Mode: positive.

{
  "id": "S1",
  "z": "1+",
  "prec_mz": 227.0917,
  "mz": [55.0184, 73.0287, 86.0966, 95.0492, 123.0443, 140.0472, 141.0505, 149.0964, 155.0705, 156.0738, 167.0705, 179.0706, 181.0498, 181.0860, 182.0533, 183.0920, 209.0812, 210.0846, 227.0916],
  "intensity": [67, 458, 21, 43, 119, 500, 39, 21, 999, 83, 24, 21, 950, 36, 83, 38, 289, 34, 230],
  "assignment": ["C3H3O+ (C8H12O4 lost)", "C3H5O2+ (C8H10O3 lost)", "", "C6H7O+ (C5H8O4 lost)", "C7H7O2+ (C4H8O3 lost)", "C7H8O3+•", "", "", "C8H11O3+ (*c1cc(OC)c(O)c(OC)c1)", "", "", "", "C9H9O4+ (C2H6O lost)", "", "", "", "C11H13O4+ (H2O lost)", "", "C11H15O5+ (precursor)"]
}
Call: Likely COc1cc(C(=O)CCO)cc(OC)c1O (C11H14O5, [M+H]+). Class: Organooxygen compounds. Confidence 0.73. tR 2.4 min.
Ranked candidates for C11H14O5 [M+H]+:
  0.73 COc1cc(C(=O)CCO)cc(OC)c1O
  0.27 none of these

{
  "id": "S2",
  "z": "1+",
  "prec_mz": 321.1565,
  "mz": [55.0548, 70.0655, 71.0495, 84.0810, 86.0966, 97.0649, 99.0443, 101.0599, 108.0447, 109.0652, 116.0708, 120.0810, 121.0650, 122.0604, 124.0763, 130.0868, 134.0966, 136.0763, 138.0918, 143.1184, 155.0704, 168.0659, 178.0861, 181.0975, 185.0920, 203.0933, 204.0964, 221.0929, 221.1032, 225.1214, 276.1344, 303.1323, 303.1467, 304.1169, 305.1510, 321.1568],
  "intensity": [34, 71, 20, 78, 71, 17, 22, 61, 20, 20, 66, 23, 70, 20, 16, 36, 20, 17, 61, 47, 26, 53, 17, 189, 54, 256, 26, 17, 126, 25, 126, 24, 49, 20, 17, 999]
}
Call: Neutral losses: H2O to 303.1467, CH3NO to 276.1344. Tentative formulas, best first: C15H21N4O4+ 0.65. Top candidate: [M+H]+ of C15H20N4O4. Assuming C15H21N4O4+: peaks explained: 303.1467 C15H19N4O3+, 276.1344 C14H18N3O3+, 221.1032 C10H13N4O2+, 221.0929 C11H13N2O3+, 203.0933 C10H11N4O+, 185.0920 C8H13N2O3+, 181.0975 C9H13N2O2+, 178.0861 C10H12NO2+, 168.0659 C8H10NO3+, 155.0704 C8H11O3+, 143.1184 C7H15N2O+, 138.0918 C8H12NO+, 136.0763 C8H10NO+, 134.0966 C9H12N+, 130.0868 C6H12NO2+, 124.0763 C7H10NO+, 122.0604 C7H8NO+, 121.0650 C8H9O+, 120.0810 C8H10N+, 116.0708 C5H10NO2+, 109.0652 C7H9O+, 108.0447 C6H6NO+, 101.0599 C5H9O2+, 99.0443 C5H7O2+, 97.0649 C6H9O+, 86.0966 C5H12N+, 84.0810 C5H10N+, 71.0495 C4H7O+, 70.0655 C4H8N+, 55.0548 C4H7+. tR 2.2 min.

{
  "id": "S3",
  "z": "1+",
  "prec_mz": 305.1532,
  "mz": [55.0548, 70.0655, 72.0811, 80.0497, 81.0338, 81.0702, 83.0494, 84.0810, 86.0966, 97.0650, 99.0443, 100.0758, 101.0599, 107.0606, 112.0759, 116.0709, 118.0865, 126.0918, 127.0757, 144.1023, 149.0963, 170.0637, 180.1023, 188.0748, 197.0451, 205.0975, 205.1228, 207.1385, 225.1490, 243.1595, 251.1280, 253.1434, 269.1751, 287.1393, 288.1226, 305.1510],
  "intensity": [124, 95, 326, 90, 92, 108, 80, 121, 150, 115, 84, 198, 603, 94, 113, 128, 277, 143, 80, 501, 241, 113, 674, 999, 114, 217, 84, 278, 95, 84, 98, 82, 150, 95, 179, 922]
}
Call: Tentative formulas, best first: C13H25N2O4S+ 0.89. Top candidate: [M+H]+ of C13H24N2O4S. Assuming C13H25N2O4S+: peaks explained: 243.1595 C13H23O4+, 225.1490 C13H21O3+, 207.1385 C13H19O2+, 205.1228 C13H17O2+, 205.0975 C11H13N2O2+, 188.0748 C8H14NO2S+, 180.1023 C10H14NO2+, 170.0637 C8H12NOS+, 149.0963 C10H13O+, 144.1023 C7H14NO2+, 127.0757 C7H11O2+, 126.0918 C7H12NO+, 118.0865 C5H12NO2+, 116.0709 C5H10NO2+, 112.0759 C6H10NO+, 107.0606 C6H7N2+, 101.0599 C5H9O2+, 100.0758 C5H10NO+, 99.0443 C5H7O2+, 97.0650 C6H9O+, 86.0966 C5H12N+, 84.0810 C5H10N+, 83.0494 C5H7O+, 81.0702 C6H9+, 81.0338 C5H5O+, 80.0497 C5H6N+, 72.0811 C4H10N+, 70.0655 C4H8N+, 55.0548 C4H7+. tR 2.4 min.

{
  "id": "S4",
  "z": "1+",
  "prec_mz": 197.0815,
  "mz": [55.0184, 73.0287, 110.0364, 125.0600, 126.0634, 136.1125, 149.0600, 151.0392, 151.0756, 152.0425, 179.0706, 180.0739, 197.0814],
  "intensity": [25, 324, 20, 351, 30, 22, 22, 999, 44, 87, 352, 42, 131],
  "assignment": ["", "C3H5O2+ (C7H8O2 lost)", "", "C7H9O2+ (C3H4O2 lost)", "", "", "", "C8H7O3+ (C2H6O lost)", "C9H11O2+ (CH2O2 lost)", "", "C10H11O3+ (H2O lost)", "", "C10H13O4+ (precursor)"]
}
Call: Tentatively beta-Hydroxypropiovanillone, COc1cc(C(=O)CCO)ccc1O (C10H12O4, [M+H]+). Class: Organooxygen compounds. Confidence 0.57. tR 2.2 min.
Ranked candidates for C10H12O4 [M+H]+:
  0.57 beta-Hydroxypropiovanillone, COc1cc(C(=O)CCO)ccc1O
  0.03 3-hydroxy-1-(3-hydroxy-4-methoxyphenyl)propan-1-one, COc1ccc(C(=O)CCO)cc1O
  0.40 none of these

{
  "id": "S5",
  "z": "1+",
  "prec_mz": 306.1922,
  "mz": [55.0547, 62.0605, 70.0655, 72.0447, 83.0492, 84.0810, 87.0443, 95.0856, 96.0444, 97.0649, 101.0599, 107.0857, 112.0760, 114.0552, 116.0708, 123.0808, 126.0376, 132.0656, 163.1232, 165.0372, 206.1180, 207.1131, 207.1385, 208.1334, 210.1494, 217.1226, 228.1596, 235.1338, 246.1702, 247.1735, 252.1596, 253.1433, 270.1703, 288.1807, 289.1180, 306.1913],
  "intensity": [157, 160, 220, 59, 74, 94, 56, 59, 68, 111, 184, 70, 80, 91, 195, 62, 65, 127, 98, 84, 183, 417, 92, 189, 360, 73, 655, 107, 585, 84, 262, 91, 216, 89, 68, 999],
  "assignment": ["C4H7+", "", "", "", "C5H7O+", "", "C4H7O2+", "C7H11+", "", "C6H9O+", "C5H9O2+", "C8H11+ (C6H17NO6 lost)", "", "", "", "C8H11O+ (C6H17NO5 lost)", "", "", "", "", "C12H16NO2+ (C2H12O4 lost)", "", "C13H19O2+ (CH9NO4 lost)", "C12H18NO2+ (C2H10O4 lost)", "C12H20NO2+ (C2H8O4 lost)", "C14H17O2+ (H11NO4 lost)", "C12H22NO3+ (C2H6O3 lost)", "C14H19O3+ (H9NO3 lost)", "C12H24NO4+ (C2H4O2 lost)", "", "C14H22NO3+ (3 H2O lost)", "C14H21O4+ (2 H2O + NH3 lost)", "C14H24NO4+ (2 H2O lost)", "C14H26NO5+ (H2O lost)", "", "C14H28NO6+ (precursor)"]
}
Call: Tentative composition C14H28NO6+. This scan alone may not settle the call. Confidence 0.85. tR 2.3 min.

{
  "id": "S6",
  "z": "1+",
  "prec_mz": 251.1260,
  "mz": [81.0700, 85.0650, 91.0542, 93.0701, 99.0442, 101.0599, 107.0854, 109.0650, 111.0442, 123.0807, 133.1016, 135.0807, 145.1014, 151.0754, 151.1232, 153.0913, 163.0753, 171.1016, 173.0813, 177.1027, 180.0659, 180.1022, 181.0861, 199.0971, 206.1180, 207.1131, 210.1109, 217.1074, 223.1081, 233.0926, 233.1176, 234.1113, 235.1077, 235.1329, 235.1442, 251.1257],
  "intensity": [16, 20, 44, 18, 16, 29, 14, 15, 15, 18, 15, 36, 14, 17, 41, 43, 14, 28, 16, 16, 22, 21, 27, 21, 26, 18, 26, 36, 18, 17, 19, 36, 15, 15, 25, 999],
  "assignment": ["C6H9+ (C6H11NaO4 lost)", "C5H9O+ (C7H11NaO3 lost)", "C7H7+ (C5H13NaO4 lost)", "C7H9+ (C5H11NaO4 lost)", "C5H7O2+ (C7H13NaO2 lost)", "C5H9O2+ (C7H11NaO2 lost)", "C8H11+ (C4H9NaO4 lost)", "C7H9O+ (C5H11NaO3 lost)", "C6H7O2+ (C6H13NaO2 lost)", "C8H11O+ (C4H9NaO3 lost)", "C10H13+ (C2H7NaO4 lost)", "C9H11O+ (C3H9NaO3 lost)", "C11H13+ (CH7NaO4 lost)", "C9H11O2+ (C3H9NaO2 lost)", "", "C9H13O2+ (C3H7NaO2 lost)", "C10H11O2+ (C2H9NaO2 lost)", "C9H15O3+ (C3H5NaO lost)", "C8H13O4+ (C4H7Na lost)", "", "", "", "C10H13O3+ (C2H7NaO lost)", "C10H15O4+ (C2H5Na lost)", "", "", "", "", "", "", "", "", "", "", "", "C12H20NaO4+ (precursor)"]
}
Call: Likely formula C12H20O4 ([M+Na]+, ion C12H20NaO4+). This ion alone may not settle the call. Confidence 0.90. tR 2.3 min.

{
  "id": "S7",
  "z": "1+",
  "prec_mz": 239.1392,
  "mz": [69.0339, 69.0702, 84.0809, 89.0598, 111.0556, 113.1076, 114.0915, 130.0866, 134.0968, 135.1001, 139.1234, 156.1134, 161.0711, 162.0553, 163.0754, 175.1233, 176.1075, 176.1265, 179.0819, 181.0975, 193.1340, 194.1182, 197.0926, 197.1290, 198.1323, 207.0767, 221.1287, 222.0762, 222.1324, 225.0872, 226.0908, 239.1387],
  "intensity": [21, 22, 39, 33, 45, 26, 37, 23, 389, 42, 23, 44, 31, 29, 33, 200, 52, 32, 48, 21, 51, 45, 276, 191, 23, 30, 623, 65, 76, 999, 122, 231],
  "assignment": ["", "", "", "", "C5H7N2O+ (C7H12O2 lost)", "", "", "", "C9H12N+ (C3H7NO3 lost)", "", "", "", "", "", "", "C11H15N2+ (CH2O2 + H2O lost)", "C11H14NO+ (CH5NO2 lost)", "", "C9H11N2O2+ (C3H8O lost)", "", "C11H17N2O+ (CH2O2 lost)", "C11H16NO2+ (CH3NO lost)", "C9H13N2O3+ (C3H6 lost)", "C10H17N2O2+ (C2H2O lost)", "", "", "C12H17N2O2+ (H2O lost)", "", "", "", "", "C12H19N2O3+ (precursor)"]
}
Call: The ion is C12H19N2O3+. Class: Carboxylic acids and derivatives. Confidence 1.00. tR 2.3 min.

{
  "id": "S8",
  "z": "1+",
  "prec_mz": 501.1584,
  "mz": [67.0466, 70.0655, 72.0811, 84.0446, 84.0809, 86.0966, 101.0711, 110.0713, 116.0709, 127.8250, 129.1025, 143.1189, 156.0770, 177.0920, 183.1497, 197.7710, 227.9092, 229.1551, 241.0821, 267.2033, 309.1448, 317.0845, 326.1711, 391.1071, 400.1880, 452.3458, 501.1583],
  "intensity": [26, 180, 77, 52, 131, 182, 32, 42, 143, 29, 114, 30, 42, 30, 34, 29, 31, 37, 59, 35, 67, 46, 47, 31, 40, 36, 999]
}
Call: Fragments with one fitting formula: 156.0770 C6H10N3O2+, 129.1025 C6H13N2O+, 116.0709 C5H10NO2+, 110.0713 C5H8N3+, 101.0711 C4H9N2O+, 86.0966 C5H12N+, 84.0809 C5H10N+, 84.0446 C4H6NO+, 72.0811 C4H10N+, 70.0655 C4H8N+. tR 2.2 min.

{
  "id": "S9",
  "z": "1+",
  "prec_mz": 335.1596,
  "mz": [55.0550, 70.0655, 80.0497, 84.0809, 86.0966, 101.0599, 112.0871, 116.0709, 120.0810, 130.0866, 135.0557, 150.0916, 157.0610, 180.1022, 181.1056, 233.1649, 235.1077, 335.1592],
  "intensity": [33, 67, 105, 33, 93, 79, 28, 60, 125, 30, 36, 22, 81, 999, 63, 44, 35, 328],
  "assignment": ["", "C4H8N+", "C5H6N+", "", "C5H12N+", "C5H9O2+", "", "C5H10NO2+", "C8H10N+", "", "", "", "C6H9N2O3+ (C11H14O2 lost)", "C10H14NO2+ (C7H9NO3 lost)", "", "C14H21N2O+ (C3H2O4 lost)", "", "C17H23N2O5+ (precursor)"]
}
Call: Likely formula C17H22N2O5 ([M+H]+, ion C17H23N2O5+). This scan alone may not settle the call. Confidence 0.74. tR 2.3 min.

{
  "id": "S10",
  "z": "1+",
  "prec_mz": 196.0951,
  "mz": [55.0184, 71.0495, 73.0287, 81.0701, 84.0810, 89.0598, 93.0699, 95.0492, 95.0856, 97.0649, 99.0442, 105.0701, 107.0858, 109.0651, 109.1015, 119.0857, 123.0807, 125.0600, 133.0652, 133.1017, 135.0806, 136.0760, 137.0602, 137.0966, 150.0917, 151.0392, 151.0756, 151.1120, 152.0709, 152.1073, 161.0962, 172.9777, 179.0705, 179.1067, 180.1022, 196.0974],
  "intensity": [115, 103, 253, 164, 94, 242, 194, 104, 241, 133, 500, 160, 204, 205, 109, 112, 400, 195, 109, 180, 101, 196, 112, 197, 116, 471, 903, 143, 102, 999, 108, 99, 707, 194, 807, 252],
  "assignment": ["C3H3O+ (C7H11NO2 lost)", "C4H7O+ (C6H7NO2 lost)", "C3H5O2+ (C7H9NO lost)", "C6H9+ (C4H5NO3 lost)", "C5H10N+ (C5H4O3 lost)", "C4H9O2+ (C6H5NO lost)", "C7H9+ (C3H5NO3 lost)", "C6H7O+ (C4H7NO2 lost)", "C7H11+ (C3H3NO3 lost)", "C6H9O+ (C4H5NO2 lost)", "C5H7O2+ (C5H7NO lost)", "C8H9+ (C2H5NO3 lost)", "C8H11+ (C2H3NO3 lost)", "C7H9O+ (C3H5NO2 lost)", "C8H13+ (C2HNO3 lost)", "C9H11+ (CH3NO3 lost)", "C8H11O+ (C2H3NO2 lost)", "C7H9O2+ (C3H5NO lost)", "C9H9O+ (CH5NO2 lost)", "", "C9H11O+ (CH3NO2 lost)", "C8H10NO+ (C2H4O2 lost)", "C8H9O2+ (C2H5NO lost)", "C9H13O+ (CHNO2 lost)", "C9H12NO+ (CH2O2 lost)", "C8H7O3+ (C2H7N lost)", "C9H11O2+ (CH3NO lost)", "", "C8H10NO2+ (C2H4O lost)", "C9H14NO+ (CO2 lost)", "", "", "C10H11O3+ (NH3 lost)", "", "", "C10H14NO3+ (precursor)"]
}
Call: Likely formula C10H13NO3 ([M+H]+, ion C10H14NO3+). Confidence 0.73. tR 2.4 min.

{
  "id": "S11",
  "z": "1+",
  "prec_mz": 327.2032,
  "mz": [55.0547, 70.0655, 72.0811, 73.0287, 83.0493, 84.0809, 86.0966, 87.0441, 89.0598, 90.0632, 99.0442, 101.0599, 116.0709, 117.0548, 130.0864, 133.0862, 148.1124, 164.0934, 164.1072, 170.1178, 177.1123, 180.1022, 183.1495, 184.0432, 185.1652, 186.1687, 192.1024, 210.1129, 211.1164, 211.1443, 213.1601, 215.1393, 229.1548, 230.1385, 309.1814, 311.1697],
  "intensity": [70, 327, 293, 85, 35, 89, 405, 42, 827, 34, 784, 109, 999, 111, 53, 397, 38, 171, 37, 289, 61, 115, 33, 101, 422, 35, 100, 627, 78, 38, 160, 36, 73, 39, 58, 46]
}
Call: Tentative formulas, best first: C15H27N4O4+ 0.55. Top candidate: [M+H]+ of C15H26N4O4. Assuming C15H27N4O4+: peaks explained: 229.1548 C11H21N2O3+, 213.1601 C11H21N2O2+, 210.1129 C11H16NO3+, 192.1024 C11H14NO2+, 185.1652 C10H21N2O+, 180.1022 C10H14NO2+, 170.1178 C9H16NO2+, 130.0864 C6H12NO2+, 117.0548 C5H9O3+, 116.0709 C5H10NO2+, 101.0599 C5H9O2+, 99.0442 C5H7O2+, 87.0441 C4H7O2+, 86.0966 C5H12N+, 84.0809 C5H10N+, 73.0287 C3H5O2+, 72.0811 C4H10N+, 70.0655 C4H8N+, 55.0547 C4H7+. tR 2.3 min.

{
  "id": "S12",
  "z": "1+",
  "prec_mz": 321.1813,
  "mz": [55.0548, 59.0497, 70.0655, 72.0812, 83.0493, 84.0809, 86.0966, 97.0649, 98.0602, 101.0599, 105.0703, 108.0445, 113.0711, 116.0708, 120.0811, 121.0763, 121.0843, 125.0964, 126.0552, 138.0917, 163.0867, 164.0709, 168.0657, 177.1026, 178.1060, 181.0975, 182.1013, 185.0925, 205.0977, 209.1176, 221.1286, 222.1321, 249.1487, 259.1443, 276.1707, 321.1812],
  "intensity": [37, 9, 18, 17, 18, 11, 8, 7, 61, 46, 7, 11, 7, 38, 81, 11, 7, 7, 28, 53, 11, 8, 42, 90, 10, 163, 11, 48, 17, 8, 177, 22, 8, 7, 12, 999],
  "assignment": ["C4H7+", "C3H7O+", "C4H8N+", "C4H10N+", "C5H7O+", "C5H10N+", "C5H12N+", "C6H9O+", "C5H8NO+", "C5H9O2+", "", "C6H6NO+", "C5H9N2O+", "C5H10NO2+", "C8H10N+", "C7H9N2+", "", "", "C6H8NO2+ (C11H17NO2 lost)", "C8H12NO+ (C9H13NO3 lost)", "C9H11N2O+ (C8H14O3 lost)", "C9H10NO2+ (C8H15NO2 lost)", "C8H10NO3+ (C9H15NO lost)", "C10H13N2O+ (C7H12O3 lost)", "", "C9H13N2O2+ (C8H12O2 lost)", "", "C8H13N2O3+ (C9H12O lost)", "C11H13N2O2+ (C6H12O2 lost)", "C12H17O3+ (C5H8N2O lost)", "C12H17N2O2+ (C5H8O2 lost)", "", "C15H21O3+ (C2H4N2O lost)", "C15H19N2O2+ (C2H6O2 lost)", "", "C17H25N2O4+ (precursor)"]
}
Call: Tentative composition C17H25N2O4+. This ion alone may not settle the call. Confidence 0.67. tR 2.4 min.

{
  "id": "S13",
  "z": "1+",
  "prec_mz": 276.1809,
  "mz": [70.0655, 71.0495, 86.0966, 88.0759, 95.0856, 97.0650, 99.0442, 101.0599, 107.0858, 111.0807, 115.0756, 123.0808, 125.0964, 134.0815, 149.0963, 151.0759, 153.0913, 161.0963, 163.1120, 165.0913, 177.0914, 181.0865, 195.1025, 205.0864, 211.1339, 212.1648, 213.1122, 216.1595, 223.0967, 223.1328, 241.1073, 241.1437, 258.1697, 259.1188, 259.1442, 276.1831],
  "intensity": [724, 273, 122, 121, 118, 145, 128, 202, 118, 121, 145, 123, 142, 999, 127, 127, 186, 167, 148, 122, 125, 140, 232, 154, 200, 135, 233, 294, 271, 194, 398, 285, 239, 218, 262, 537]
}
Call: Neutral losses: H2O to 258.1697, H2O + NH3 to 241.1437, C2H4O2 to 216.1595, CH2O2 + H2O to 212.1648. Fragments with one fitting formula: 134.0815 C5H12NO3+, 125.0964 C8H13O+, 115.0756 C6H11O2+, 111.0807 C7H11O+, 101.0599 C5H9O2+, 99.0442 C5H7O2+, 97.0650 C6H9O+, 95.0856 C7H11+, 88.0759 C4H10NO+, 86.0966 C5H12N+, 71.0495 C4H7O+, 70.0655 C4H8N+. tR 2.3 min.

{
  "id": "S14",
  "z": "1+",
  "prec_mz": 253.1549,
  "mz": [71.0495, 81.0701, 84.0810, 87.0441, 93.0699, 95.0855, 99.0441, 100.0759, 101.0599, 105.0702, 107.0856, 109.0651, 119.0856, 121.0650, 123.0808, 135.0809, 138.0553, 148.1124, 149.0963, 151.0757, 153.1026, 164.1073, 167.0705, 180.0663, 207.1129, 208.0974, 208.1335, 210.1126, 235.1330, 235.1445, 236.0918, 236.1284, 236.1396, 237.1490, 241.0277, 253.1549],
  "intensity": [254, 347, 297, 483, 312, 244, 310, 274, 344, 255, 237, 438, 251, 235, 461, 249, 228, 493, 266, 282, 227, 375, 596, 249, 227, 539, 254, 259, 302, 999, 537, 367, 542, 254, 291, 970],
  "assignment": ["C4H7O+ (C9H14N2O2 lost)", "C6H9+ (C7H12N2O3 lost)", "C5H10N+ (C8H11NO3 lost)", "C4H7O2+ (C9H14N2O lost)", "C7H9+ (C6H12N2O3 lost)", "C7H11+ (C6H10N2O3 lost)", "C5H7O2+ (C8H14N2O lost)", "C5H10NO+ (C8H11NO2 lost)", "C5H9O2+ (C8H12N2O lost)", "C8H9+ (C5H12N2O3 lost)", "C8H11+ (C5H10N2O3 lost)", "C7H9O+ (C6H12N2O2 lost)", "C9H11+ (C4H10N2O3 lost)", "C8H9O+ (C5H12N2O2 lost)", "C8H11O+ (C5H10N2O2 lost)", "C9H11O+ (C4H10N2O2 lost)", "C7H8NO2+ (C6H13NO lost)", "C10H14N+ (C3H7NO3 lost)", "C10H13O+ (C3H8N2O2 lost)", "C9H11O2+ (C4H10N2O lost)", "C8H13N2O+ (C5H8O2 lost)", "C10H14NO+ (C3H7NO2 lost)", "C9H11O3+ (C4H10N2 lost)", "C9H10NO3+ (C4H11N lost)", "C11H15N2O2+ (C2H6O lost)", "C11H14NO3+ (C2H7N lost)", "C12H18NO2+ (CH3NO lost)", "C11H16NO3+ (C2H5N lost)", "", "C13H19N2O2+ (H2O lost)", "", "C13H18NO3+ (NH3 lost)", "", "", "", "C13H21N2O3+ (precursor)"]
}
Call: Tentative composition C13H21N2O3+. Confidence 0.76. tR 2.4 min.

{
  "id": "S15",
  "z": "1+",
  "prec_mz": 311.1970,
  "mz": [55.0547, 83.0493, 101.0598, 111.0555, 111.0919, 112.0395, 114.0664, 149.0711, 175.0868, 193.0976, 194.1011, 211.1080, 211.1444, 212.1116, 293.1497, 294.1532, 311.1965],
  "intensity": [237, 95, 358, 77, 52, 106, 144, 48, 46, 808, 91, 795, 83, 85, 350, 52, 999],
  "assignment": ["C4H7+", "C5H7O+", "C5H9O2+", "C5H7N2O+", "C6H11N2+", "C5H6NO2+ (C11H21NO2 lost)", "", "C8H9N2O+ (C8H18O3 lost)", "", "C10H13N2O2+ (C6H14O2 lost)", "", "C10H15N2O3+ (C6H12O lost)", "C11H19N2O2+ (C5H8O2 lost)", "", "", "", "C16H27N2O4+ (precursor)"]
}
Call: Tentative composition C16H27N2O4+. This ion alone may not settle the call. Confidence 0.76. tR 2.3 min.

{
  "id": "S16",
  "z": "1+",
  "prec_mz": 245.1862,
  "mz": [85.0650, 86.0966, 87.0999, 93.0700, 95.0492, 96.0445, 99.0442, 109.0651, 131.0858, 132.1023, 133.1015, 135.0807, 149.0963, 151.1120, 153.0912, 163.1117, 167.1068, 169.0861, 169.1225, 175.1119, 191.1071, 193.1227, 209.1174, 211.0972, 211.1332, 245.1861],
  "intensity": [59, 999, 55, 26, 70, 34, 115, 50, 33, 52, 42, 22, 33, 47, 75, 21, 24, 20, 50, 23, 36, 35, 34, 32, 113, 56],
  "assignment": ["C5H9O+ (C7H16N2O2 lost)", "C5H12N+ (C7H13NO3 lost)", "", "", "C6H7O+ (C6H18N2O2 lost)", "", "C5H7O2+ (C7H18N2O lost)", "C7H9O+ (C5H16N2O2 lost)", "", "C6H14NO2+ (C6H11NO lost)", "C10H13+ (C2H12N2O3 lost)", "", "", "C10H15O+ (C2H10N2O2 lost)", "C9H13O2+ (C3H12N2O lost)", "", "", "", "C10H17O2+ (C2H8N2O lost)", "", "", "", "", "", "", "C12H25N2O3+ (precursor)"]
}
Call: Tentatively Leucylleucine, CC(C)CC(N)C(=O)NC(CC(C)C)C(=O)O or a related isomer (C12H24N2O3, [M+H]+). Class: Carboxylic acids and derivatives. Confidence 0.61. tR 2.3 min.
Ranked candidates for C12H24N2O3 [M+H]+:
  0.06 H-Leu-Ile-OH, CCC(C)C(NC(=O)C(N)CC(C)C)C(=O)O
  0.05 Leucylleucine, CC(C)CC(N)C(=O)NC(CC(C)C)C(=O)O
  0.89 none of these

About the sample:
Organism or sample type: Homo sapiens
Instrument: Q Exactive
Study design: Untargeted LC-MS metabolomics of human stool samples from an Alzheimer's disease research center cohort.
Material: stool
Project: U19 Stanford ADRC Samples
Repository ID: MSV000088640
